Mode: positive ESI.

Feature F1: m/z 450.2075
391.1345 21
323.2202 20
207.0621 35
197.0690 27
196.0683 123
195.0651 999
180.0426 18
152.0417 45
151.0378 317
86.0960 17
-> Ion C23H32NO8+, likely [M]+ of C23H32NO8; structure open. Class: Benzene and substituted derivatives. Confidence 0.85. RT = 186 s.
Assigned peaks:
- 151.0378 = C8H7O3+
- 195.0651 = C10H11O4+
Possible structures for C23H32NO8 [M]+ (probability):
- COc1cc(C(O)C(CO)Oc2ccc(C(=O)OCC[N+](C)(C)C)cc2OC)ccc1O (in silico), p=0.20
- none of these, p=0.80

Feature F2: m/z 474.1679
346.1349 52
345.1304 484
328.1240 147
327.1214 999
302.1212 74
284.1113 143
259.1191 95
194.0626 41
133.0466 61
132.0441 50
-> Likely Folinic acid, Nc1nc(=O)c2c([nH]1)NCC(CNc1ccc(C(=O)NC(CCC(=O)O)C(=O)O)cc1)N2C=O (C20H23N7O7, [M+H]+). Class: Carboxylic acids and derivatives. Confidence 0.74. RT = 165 s.
Assigned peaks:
- 132.0441 = C8H6NO+
- 345.1304 = C15H17N6O4+
Possible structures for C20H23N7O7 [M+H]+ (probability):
- Folinic acid, Nc1nc(=O)c2c([nH]1)NCC(CNc1ccc(C(=O)NC(CCC(=O)O)C(=O)O)cc1)N2C=O, p=0.74
- CN1C(=O)c2nc(N)nc(=O)n2CC1CNc1ccc(C(=O)NC(CCC(=O)O)C(=O)O)cc1, p=0.05
- 10-Formyltetrahydrofolate, Nc1nc2c(c(=O)[nH]1)NC(CN(C=O)c1ccc(C(=O)NC(CCC(=O)O)C(=O)O)cc1)CN2, p=0.03
- none of these, p=0.18

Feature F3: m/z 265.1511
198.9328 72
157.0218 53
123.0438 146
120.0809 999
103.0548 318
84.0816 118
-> Ion formula probably C14H21N2O3+. Confidence 0.80. RT = 169 s.
Assigned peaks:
- 84.0816 = C5H10N+
- 103.0548 = C8H7+
- 120.0809 = C8H10N+

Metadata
Species: Homo sapiens
MS platform: maXis
Preparation in this study: Stool extracted overnight at 4 C in 70% methanol with sulfamethoxazole standard, diluted 1:4; Kinetex C18 UPLC, Bruker maxis qTOF, positive mode, data-dependent MS2.
Clinical group: ulcerative colitis
Material: feces
Dataset: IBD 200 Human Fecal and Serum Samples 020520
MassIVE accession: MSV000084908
